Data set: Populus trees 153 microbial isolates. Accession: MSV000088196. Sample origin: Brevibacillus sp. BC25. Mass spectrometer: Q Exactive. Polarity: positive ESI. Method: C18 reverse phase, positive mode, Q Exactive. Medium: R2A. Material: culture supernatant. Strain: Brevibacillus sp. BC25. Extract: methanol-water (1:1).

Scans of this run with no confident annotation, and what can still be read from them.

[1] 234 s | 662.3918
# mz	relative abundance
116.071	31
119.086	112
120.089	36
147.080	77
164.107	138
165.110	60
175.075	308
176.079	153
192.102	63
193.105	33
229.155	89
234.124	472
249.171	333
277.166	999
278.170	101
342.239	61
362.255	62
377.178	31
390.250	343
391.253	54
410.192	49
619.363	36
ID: Small ions: 164.107 C10H14NO+, 119.086 C9H11+.

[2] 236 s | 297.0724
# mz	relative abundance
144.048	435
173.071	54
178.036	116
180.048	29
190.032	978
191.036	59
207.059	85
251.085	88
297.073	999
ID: Likely OCC1CSC(C2CSC(c3ccccc3O)=N2)N1 (C13H16N2O2S2, [M+H]+). Class: Phenols.
Candidates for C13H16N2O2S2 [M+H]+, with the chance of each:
OCC1CSC(C2CSC(c3ccccc3O)=N2)N1 0.78
something else 0.22
Peak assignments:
144.048 = C6H10NOS+
173.071 = C10H9N2O+
178.036 = C6H12NOS2+
190.032 = C10H8NOS+
207.059 = C10H11N2OS+ (loss of C3H6OS)
251.085 = C12H15N2O2S+ (loss of CH2S)
297.073 = precursor

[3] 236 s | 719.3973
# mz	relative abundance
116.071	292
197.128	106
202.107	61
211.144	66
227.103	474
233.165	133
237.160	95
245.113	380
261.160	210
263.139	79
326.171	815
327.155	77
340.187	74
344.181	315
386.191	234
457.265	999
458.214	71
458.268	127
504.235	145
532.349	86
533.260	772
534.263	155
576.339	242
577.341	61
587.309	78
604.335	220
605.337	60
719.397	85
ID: Small ions: 116.071 C5H10NO2+.

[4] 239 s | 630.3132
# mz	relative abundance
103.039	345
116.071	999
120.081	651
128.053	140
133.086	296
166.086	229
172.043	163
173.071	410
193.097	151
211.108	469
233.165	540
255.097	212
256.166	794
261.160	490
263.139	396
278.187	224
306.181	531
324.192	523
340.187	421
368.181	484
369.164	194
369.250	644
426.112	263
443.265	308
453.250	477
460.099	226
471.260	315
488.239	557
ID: Tentative composition C31H44N5O9+.
Peak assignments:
103.039 = C4H7O3+
116.071 = C5H10NO2+
120.081 = C8H10N+
166.086 = C9H12NO2+
173.071 = C10H9N2O+
193.097 = C10H13N2O2+
211.108 = C10H15N2O3+
233.165 = C14H21N2O+
255.097 = C11H15N2O5+
256.166 = C12H22N3O3+
261.160 = C15H21N2O2+
263.139 = C14H19N2O3+
278.187 = C15H24N3O2+
306.181 = C16H24N3O3+
324.192 = C16H26N3O4+
340.187 = C16H26N3O5+
368.181 = C17H26N3O6+
369.164 = C15H23N5O6+•
488.239 = C25H34N3O7+

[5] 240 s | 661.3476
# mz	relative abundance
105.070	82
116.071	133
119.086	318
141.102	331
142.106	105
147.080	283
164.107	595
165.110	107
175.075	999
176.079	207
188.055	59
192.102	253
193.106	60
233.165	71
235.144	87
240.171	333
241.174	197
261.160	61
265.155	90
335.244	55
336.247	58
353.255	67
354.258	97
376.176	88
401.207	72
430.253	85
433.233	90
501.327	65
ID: Small ions: 164.107 C10H14NO+, 141.102 C7H13N2O+, 119.086 C9H11+, 116.071 C5H10NO2+, 105.070 C8H9+.

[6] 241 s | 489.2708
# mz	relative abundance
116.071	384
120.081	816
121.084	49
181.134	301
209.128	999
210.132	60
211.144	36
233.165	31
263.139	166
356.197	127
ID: Tentative composition C25H37N4O6+. Another ion of the same compound would help confirm this.
Peak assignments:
116.071 = C5H10NO2+
120.081 = C8H10N+
181.134 = C10H17N2O+
209.128 = C11H17N2O2+
263.139 = C14H19N2O3+
356.197 = C20H26N3O3+

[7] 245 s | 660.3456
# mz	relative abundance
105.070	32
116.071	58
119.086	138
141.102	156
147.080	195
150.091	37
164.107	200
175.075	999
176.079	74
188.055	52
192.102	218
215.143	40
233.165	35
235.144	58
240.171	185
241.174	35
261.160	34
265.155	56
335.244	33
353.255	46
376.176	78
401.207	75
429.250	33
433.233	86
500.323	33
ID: Small ions: 164.107 C10H14NO+, 141.102 C7H13N2O+, 119.086 C9H11+, 116.071 C5H10NO2+.

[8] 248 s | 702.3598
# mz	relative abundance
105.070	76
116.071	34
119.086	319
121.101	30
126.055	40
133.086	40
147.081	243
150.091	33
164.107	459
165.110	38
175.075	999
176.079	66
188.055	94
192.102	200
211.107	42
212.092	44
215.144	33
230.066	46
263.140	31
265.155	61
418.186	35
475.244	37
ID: Small ions: 164.107 C10H14NO+, 119.086 C9H11+, 105.070 C8H9+. Ranked ion formulas (unconfirmed): C36H52N3O11+ (score 0.15, explains 100%).

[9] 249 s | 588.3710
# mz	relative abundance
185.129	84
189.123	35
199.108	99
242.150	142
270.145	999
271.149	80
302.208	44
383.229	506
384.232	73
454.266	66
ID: Tentative composition C26H50N7O8+. Another ion of the same compound would help confirm this.
Peak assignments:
185.129 = C9H17N2O2+
199.108 = C9H15N2O3+
242.150 = C11H20N3O3+
270.145 = C12H20N3O4+
302.208 = C14H28N3O4+
383.229 = C18H31N4O5+
454.266 = C21H36N5O6+

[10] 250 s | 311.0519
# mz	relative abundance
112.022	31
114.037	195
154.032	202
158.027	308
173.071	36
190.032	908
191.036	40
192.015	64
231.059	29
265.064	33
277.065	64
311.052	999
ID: Likely O=C(O)C1CSC(C2CSC(c3ccccc3O)=N2)N1 (C13H14N2O3S2, [M+H]+). Class: Carboxylic acids and derivatives.
Candidates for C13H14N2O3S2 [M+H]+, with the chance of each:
O=C(O)C1CSC(C2CSC(c3ccccc3O)=N2)N1 0.75
something else 0.25
Peak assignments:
114.037 = C5H8NS+
154.032 = C7H8NOS+
158.027 = C6H8NO2S+
173.071 = C10H9N2O+
190.032 = C10H8NOS+
192.015 = C6H10NO2S2+
277.065 = C13H13N2O3S+ (loss of H2S)
311.052 = precursor

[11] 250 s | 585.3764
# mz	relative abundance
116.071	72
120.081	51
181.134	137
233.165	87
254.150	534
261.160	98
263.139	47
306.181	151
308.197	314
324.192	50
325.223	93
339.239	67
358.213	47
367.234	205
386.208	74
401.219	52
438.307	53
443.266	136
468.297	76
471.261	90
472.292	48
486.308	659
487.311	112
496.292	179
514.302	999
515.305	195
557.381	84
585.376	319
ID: Likely formula C31H48N6O5 ([M+H]+, ion C31H49N6O5+). Class: Carboxylic acids and derivatives.
Peak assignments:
116.071 = C5H10NO2+
120.081 = C8H10N+
181.134 = C10H17N2O+
233.165 = C14H21N2O+
254.150 = C12H20N3O3+
261.160 = C15H21N2O2+
263.139 = C14H19N2O3+
306.181 = C16H24N3O3+
308.197 = C16H26N3O3+
324.192 = C16H26N3O4+
325.223 = C16H29N4O3+
339.239 = C17H31N4O3+
358.213 = C20H28N3O3+
367.234 = C18H31N4O4+
386.208 = C21H28N3O4+
401.219 = C21H29N4O4+
438.307 = C22H40N5O4+
443.266 = C24H35N4O4+
468.297 = C26H38N5O3+
471.261 = C25H35N4O5+
472.292 = C25H38N5O4+
486.308 = C26H40N5O4+ (loss of C5H9NO)
496.292 = C27H38N5O4+ (loss of C4H11NO)
514.302 = C27H40N5O5+ (loss of C4H9N)
557.381 = C30H49N6O4+ (loss of CO)
585.376 = precursor

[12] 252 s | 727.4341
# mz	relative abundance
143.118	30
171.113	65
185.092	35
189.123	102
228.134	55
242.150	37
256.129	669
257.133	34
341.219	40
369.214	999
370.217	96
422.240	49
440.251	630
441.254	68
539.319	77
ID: Likely formula C33H58N8O10 ([M+H]+, ion C33H59N8O10+).
Peak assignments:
171.113 = C8H15N2O2+
189.123 = C8H17N2O3+
228.134 = C10H18N3O3+
256.129 = C11H18N3O4+
539.319 = C25H43N6O7+

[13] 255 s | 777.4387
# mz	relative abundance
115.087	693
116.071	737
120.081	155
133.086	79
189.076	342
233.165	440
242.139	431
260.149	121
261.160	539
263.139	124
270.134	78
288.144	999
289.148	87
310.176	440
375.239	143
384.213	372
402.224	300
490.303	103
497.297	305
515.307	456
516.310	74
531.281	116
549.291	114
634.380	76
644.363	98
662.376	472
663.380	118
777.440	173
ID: Small ions: 133.086 C6H13O3+, 120.081 C8H10N+, 116.071 C5H10NO2+, 115.087 C5H11N2O+.

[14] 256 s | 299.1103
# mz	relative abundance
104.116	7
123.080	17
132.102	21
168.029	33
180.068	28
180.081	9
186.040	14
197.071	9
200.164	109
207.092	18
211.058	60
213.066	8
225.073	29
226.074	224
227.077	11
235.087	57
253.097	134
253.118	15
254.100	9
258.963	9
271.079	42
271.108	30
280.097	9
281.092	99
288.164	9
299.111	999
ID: Tentative composition C12H20NaO7+.

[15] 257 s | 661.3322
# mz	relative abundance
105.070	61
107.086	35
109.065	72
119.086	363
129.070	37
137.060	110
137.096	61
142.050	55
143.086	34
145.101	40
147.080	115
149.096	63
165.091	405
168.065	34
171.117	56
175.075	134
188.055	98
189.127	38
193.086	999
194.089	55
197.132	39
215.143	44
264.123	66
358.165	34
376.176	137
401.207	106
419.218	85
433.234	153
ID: Small ions: 171.117 C13H15+, 149.096 C10H13O+, 142.050 C6H8NO3+, 137.096 C9H13O+, 119.086 C9H11+, 109.065 C7H9O+, 105.070 C8H9+. Ranked ion formulas (unconfirmed): C34H49N2O11+ (score 0.08, explains 100%).

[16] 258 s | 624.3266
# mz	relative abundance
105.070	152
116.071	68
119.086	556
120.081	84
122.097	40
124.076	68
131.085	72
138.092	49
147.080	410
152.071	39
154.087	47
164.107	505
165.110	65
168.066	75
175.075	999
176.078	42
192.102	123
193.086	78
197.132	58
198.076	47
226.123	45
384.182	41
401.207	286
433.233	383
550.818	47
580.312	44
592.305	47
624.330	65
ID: Small ions: 168.066 C8H10NO3+, 164.107 C10H14NO+, 131.085 C10H11+, 124.076 C7H10NO+, 120.081 C8H10N+, 119.086 C9H11+, 116.071 C5H10NO2+, 105.070 C8H9+.

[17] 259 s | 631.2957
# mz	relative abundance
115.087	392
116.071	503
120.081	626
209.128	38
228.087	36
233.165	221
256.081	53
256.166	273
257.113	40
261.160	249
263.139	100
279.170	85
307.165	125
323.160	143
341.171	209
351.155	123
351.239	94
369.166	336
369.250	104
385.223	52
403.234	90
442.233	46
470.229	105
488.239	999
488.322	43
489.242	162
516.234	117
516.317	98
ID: Likely formula C31H42N4O10 ([M+H]+, ion C31H43N4O10+).
Peak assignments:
115.087 = C5H11N2O+
116.071 = C5H10NO2+
120.081 = C8H10N+
233.165 = C14H21N2O+
256.081 = C11H14NO6+
256.166 = C12H22N3O3+
261.160 = C15H21N2O2+
263.139 = C14H19N2O3+
279.170 = C15H23N2O3+
307.165 = C16H23N2O4+
323.160 = C16H23N2O5+
341.171 = C16H25N2O6+
351.155 = C17H23N2O6+
369.166 = C17H25N2O7+
442.233 = C24H32N3O5+
470.229 = C25H32N3O6+
488.239 = C25H34N3O7+
516.234 = C26H34N3O8+

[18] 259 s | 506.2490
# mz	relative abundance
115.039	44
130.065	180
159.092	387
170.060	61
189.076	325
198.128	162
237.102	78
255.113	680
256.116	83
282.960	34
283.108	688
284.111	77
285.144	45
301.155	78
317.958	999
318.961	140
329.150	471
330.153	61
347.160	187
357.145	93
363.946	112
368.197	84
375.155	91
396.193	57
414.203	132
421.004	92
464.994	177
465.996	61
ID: Small ions: 159.092 C10H11N2+, 130.065 C9H8N+.

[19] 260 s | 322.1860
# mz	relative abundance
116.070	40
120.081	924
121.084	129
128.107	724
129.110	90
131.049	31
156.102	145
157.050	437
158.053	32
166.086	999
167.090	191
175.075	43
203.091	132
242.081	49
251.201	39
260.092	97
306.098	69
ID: Ion formula C14H28NO7+; adduct and structure open. A better scan would help confirm this.
Peak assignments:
156.102 = C8H14NO2+
157.050 = C7H9O4+
166.086 = C9H12NO2+
175.075 = C11H11O2+
203.091 = C9H15O5+
